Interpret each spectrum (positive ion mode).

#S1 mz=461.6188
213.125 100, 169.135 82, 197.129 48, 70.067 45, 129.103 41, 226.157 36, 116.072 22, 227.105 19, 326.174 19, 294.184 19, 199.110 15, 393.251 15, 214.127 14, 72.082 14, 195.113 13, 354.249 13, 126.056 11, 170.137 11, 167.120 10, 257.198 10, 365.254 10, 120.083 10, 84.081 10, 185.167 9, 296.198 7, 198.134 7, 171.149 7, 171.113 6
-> Low-mass fragments fit 120.083 C8H10N+, 116.072 C5H10NO2+, 84.081 C5H10N+, 72.082 C4H10N+, 70.067 C4H8N+. Possible markers: 70.067 (proline immonium). No confident formula. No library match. Retention 208 s.

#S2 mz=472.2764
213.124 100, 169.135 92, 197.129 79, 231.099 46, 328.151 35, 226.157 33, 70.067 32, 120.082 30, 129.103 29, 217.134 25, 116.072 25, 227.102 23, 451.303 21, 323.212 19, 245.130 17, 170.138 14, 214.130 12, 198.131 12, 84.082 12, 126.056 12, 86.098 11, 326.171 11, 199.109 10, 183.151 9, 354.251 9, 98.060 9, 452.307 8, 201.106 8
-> Low-mass fragments fit 120.082 C8H10N+, 116.072 C5H10NO2+, 84.082 C5H10N+, 70.067 C4H8N+. Possible markers: 120.082 (phenylalanine immonium), 70.067 (proline immonium). No confident formula. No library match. Retention 207 s.

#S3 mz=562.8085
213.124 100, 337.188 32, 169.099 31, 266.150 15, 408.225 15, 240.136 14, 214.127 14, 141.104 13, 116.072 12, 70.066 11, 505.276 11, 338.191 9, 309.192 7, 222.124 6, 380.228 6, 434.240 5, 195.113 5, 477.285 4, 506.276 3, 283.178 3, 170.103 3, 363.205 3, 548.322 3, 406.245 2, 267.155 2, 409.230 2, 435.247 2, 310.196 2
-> Low-mass fragments fit 116.072 C5H10NO2+, 70.066 C4H8N+. No confident formula. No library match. Retention 209 s.

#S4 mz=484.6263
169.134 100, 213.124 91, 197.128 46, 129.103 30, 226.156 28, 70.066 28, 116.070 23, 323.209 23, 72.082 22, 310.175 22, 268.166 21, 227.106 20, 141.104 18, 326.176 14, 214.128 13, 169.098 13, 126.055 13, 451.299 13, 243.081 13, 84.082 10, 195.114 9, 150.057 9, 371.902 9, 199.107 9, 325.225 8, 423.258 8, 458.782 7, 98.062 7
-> Low-mass fragments fit 116.070 C5H10NO2+, 98.062 C5H8NO+, 84.082 C5H10N+, 72.082 C4H10N+, 70.066 C4H8N+. Possible markers: 70.066 (proline immonium). No confident formula. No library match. Retention 207 s.

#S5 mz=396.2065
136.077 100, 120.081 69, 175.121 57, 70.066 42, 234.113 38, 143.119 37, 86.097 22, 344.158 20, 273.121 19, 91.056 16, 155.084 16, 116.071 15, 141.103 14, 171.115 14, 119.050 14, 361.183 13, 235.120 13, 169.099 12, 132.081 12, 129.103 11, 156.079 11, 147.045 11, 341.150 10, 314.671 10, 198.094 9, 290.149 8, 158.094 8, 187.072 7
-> Low-mass fragments fit 132.081 C9H10N+, 120.081 C8H10N+, 116.071 C5H10NO2+, 91.056 C7H7+, 86.097 C5H12N+, 70.066 C4H8N+. Possible markers: 120.081 (phenylalanine immonium), 91.056 (benzyl or tropylium), 86.097 (leucine or isoleucine immonium). No confident formula. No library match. Retention 192 s.

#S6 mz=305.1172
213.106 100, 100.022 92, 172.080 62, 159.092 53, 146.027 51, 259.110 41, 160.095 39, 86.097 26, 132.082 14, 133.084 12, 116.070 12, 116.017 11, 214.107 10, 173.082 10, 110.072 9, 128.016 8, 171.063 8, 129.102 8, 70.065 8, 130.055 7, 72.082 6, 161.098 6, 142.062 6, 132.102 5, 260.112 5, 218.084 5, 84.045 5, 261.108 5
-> Ion C12H21N2O5S+, likely [M+H]+ of C12H20N2O5S; structure open. Retention 196 s.
Annotated peaks: 70.065 = C4H8N+; 72.082 = C4H10N+; 84.045 = C4H6NO+; 86.097 = C5H12N+; 100.022 = C4H6NS+; 116.017 = C4H6NOS+; 128.016 = C5H6NOS+; 132.082 = C9H10N+; 146.027 = C5H8NO2S+; 159.092 = C10H11N2+; 172.080 = C8H14NOS+; 213.106 = C10H17N2OS+ loss of C2H4O4; 218.084 = C12H12NO3+ loss of H9NO2S
Candidates for C12H20N2O5S [M+H]+, with the chance of each: 0.09 CCC(C)C(NC(=O)C1CSCC(C(=O)O)N1)C(=O)O (in silico); 0.05 CCC(C)C(NC(=O)C1(C)NC(C(=O)O)CS1)C(=O)O (in silico); 0.86 something else

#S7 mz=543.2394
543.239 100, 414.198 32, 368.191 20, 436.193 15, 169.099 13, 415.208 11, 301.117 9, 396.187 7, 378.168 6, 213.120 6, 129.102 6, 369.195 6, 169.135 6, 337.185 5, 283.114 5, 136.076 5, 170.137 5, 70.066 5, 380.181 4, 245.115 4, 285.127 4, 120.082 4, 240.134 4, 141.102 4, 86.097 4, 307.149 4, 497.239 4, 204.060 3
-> Neutral losses: C5H7NO3 to 414.198. Low-mass fragments fit 120.082 C8H10N+, 86.097 C5H12N+, 70.066 C4H8N+. No confident formula. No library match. Retention 196 s.

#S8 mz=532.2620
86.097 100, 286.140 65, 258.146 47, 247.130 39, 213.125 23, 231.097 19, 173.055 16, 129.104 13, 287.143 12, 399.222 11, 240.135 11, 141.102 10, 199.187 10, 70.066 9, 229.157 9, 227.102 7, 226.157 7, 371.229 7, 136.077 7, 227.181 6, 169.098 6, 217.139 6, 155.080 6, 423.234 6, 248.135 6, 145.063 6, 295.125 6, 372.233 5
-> Ion formula probably C22H38N5O10+. Retention 194 s.
Annotated peaks: 70.066 = C4H8N+; 86.097 = C5H12N+; 129.104 = C6H13N2O+; 136.077 = C8H10NO+; 145.063 = C5H9N2O3+; 169.098 = C8H13N2O2+; 213.125 = C10H17N2O3+; 226.157 = C11H20N3O2+; 227.181 = C17H23+; 229.157 = C11H21N2O3+; 231.097 = C7H13N5O4+•; 240.135 = C11H18N3O3+; 247.130 = C10H19N2O5+; 258.146 = C11H20N3O4+; 371.229 = C16H35O9+; 372.233 = C21H30N3O3+; 423.234 = C18H35N2O9+

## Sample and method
Organism listed for the study: Homo sapiens
Instrument: maXis
Preparation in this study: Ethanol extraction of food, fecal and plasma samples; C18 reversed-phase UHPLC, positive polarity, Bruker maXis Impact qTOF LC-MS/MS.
Material: pork.salami
Extract: ethanol
Method: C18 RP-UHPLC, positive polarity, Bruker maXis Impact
Title: CIAO C18-LC-MS/MS Positive Polarity
MassIVE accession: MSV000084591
